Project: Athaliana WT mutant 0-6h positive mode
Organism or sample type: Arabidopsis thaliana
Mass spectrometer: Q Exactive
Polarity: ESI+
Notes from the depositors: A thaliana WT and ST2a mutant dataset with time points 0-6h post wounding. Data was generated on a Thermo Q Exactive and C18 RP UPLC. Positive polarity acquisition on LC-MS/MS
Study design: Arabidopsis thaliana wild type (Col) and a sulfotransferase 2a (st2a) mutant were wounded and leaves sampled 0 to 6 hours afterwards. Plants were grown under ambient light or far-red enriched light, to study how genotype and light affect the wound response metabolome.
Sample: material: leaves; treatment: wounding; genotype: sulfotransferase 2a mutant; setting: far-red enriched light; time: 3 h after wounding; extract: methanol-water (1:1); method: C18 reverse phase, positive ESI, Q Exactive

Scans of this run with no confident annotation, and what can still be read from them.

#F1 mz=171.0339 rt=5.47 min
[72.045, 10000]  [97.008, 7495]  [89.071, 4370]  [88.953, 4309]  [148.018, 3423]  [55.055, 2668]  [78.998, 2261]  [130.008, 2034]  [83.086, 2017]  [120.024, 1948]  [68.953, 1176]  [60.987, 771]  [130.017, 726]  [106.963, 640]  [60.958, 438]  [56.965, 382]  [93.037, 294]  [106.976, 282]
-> Small ions: 55.055 C4H7+. Formula: undetermined. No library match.

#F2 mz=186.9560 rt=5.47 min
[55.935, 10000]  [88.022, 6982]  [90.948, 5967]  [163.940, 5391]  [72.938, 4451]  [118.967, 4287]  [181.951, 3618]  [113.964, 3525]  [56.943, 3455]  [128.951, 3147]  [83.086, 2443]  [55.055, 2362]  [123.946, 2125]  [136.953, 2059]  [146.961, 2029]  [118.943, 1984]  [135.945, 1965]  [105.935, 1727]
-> Likely inorganic or metal-containing ion.

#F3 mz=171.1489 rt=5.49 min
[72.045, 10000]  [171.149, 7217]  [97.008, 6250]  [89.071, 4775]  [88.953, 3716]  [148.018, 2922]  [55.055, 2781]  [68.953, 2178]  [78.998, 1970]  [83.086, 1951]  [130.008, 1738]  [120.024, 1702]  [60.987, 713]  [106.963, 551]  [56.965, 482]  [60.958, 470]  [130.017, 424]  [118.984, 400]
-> [M+H]+ of C9H18N2O; best candidate, uncertain: 3-Cyclohexyl-1,1-dimethylurea, CN(C)C(=O)NC1CCCCC1.

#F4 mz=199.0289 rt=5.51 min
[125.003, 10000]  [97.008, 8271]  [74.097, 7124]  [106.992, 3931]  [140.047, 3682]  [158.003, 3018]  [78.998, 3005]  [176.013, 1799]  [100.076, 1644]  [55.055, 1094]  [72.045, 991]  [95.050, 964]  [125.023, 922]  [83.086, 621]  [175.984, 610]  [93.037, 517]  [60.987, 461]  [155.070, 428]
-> Small ions: 125.023 C6H5O3+, 95.050 C6H7O+, 72.045 C3H6NO+, 55.055 C4H7+. Formula: undetermined. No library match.

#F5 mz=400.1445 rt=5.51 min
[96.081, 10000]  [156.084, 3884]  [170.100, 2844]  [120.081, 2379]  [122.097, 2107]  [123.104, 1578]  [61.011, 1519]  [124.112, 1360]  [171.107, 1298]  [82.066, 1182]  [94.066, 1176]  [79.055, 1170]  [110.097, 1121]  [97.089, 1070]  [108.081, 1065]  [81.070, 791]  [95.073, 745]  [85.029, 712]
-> C15H30NO7S2+; most likely C15H29NO7S2 as [M+H]+. No structure assigned.
Peaks: 170.100 C9H16NS+; 156.084 C8H14NS+; 124.112 C8H14N+; 122.097 C8H12N+; 120.081 C8H10N+; 110.097 C7H12N+; 108.081 C7H10N+; 96.081 C6H10N+; 94.066 C6H8N+; 85.029 C4H5O2+; 82.066 C5H8N+; 81.070 C6H9+; 79.055 C6H7+; 61.011 C2H5S+
Possible structures for C15H29NO7S2 [M+H]+ (probability): C[S+]([O-])CCCCCCCC(=NO)SC1OC(CO)C(O)C(O)C1O (in silico) (0.14); none of these (0.86)

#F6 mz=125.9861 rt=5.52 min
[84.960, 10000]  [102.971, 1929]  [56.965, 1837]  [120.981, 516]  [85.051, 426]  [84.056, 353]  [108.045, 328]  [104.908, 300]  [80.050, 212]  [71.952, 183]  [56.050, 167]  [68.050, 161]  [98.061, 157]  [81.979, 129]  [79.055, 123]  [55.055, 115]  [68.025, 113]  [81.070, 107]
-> Likely calcium adduct ion: CaC3H4NO2+.

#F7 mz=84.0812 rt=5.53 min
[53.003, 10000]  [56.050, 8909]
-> Best ion formula, uncertain: C5H10N+.

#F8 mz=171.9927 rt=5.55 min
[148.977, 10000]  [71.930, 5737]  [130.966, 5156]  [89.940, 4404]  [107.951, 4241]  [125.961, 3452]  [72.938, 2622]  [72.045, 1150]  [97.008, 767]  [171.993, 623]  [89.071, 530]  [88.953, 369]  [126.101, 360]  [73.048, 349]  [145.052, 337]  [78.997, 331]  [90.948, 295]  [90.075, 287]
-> Likely inorganic or metal-containing ion.

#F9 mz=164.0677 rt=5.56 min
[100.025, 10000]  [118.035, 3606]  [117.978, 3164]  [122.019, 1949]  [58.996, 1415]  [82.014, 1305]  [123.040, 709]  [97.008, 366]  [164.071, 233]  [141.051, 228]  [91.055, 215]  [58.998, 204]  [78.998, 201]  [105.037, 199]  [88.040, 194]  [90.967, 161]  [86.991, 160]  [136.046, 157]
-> Likely magnesium adduct ion: MgC8H12O2+.

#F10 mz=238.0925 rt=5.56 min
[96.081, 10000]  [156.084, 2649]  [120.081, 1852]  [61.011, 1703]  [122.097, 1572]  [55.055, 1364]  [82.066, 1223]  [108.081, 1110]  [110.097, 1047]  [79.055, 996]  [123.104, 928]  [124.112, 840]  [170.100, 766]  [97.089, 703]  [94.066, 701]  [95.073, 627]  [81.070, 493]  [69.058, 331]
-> Formula candidates: C9H20NO2S2+ (100% of fragment height). Top candidate: [M+H]+ of C9H19NO2S2. If C9H20NO2S2+: fragment formulas: 170.100 C9H16NS+, 156.084 C8H14NS+, 124.112 C8H14N+, 122.097 C8H12N+, 120.081 C8H10N+, 110.097 C7H12N+, 108.081 C7H10N+, 96.081 C6H10N+, 94.066 C6H8N+, 82.066 C5H8N+, 81.070 C6H9+, 79.055 C6H7+, 61.011 C2H5S+, 55.055 C4H7+. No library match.

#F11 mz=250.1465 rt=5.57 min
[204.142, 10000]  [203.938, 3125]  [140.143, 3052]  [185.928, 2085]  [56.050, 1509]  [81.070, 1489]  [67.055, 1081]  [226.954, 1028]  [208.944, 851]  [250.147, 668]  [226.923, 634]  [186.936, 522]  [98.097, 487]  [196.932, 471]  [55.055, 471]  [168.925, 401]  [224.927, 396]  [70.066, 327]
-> C11H24NO3S+; most likely C11H23NO3S as [M+H]+. No structure assigned.
Peaks: 250.147 C11H24NO3S+ (precursor); 204.142 C10H22NOS+ (loss of CH2O2); 140.143 C9H18N+; 98.097 C6H12N+; 81.070 C6H9+; 67.055 C5H7+; 56.050 C3H6N+; 55.055 C4H7+
Possible structures for C11H23NO3S [M+H]+ (probability): (9-amino-9-carboxynonyl)-methyl-oxidosulfanium, C[S+]([O-])CCCCCCCCC(N)C(=O)O (0.54); none of these (0.46)

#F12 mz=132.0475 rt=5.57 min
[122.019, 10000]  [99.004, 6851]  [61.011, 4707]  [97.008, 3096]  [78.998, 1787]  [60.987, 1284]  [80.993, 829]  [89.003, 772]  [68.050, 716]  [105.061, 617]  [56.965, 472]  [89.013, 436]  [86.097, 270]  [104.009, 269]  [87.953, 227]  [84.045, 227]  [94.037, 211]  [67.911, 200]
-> Best ion formula, uncertain: C5H10NOS+. Some main peaks are unassigned, so the spectrum may be mixed.

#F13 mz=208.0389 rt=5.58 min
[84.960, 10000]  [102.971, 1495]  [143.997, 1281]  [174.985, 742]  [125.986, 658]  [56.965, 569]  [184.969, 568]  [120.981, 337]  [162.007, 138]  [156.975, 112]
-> Likely inorganic or metal-containing ion.

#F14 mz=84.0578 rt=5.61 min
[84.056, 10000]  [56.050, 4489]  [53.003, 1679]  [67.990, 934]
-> Best ion formula, uncertain: C3H6N3+.

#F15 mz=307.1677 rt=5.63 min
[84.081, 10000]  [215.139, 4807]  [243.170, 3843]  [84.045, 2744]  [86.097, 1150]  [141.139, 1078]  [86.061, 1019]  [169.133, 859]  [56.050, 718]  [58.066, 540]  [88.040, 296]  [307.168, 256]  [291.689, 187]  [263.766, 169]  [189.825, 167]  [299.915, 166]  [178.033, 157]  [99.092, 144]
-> Formula candidates: C13H27N2O4S+ (85% of fragment height). Top candidate: [M+H]+ of C13H26N2O4S. If C13H27N2O4S+: fragments: 243.170 C12H23N2O3+, 215.139 C10H19N2O3+, 169.133 C9H17N2O+, 141.139 C8H17N2+, 86.097 C5H12N+, 86.061 C4H8NO+, 84.081 C5H10N+, 84.045 C4H6NO+, 58.066 C3H8N+, 56.050 C3H6N+. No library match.
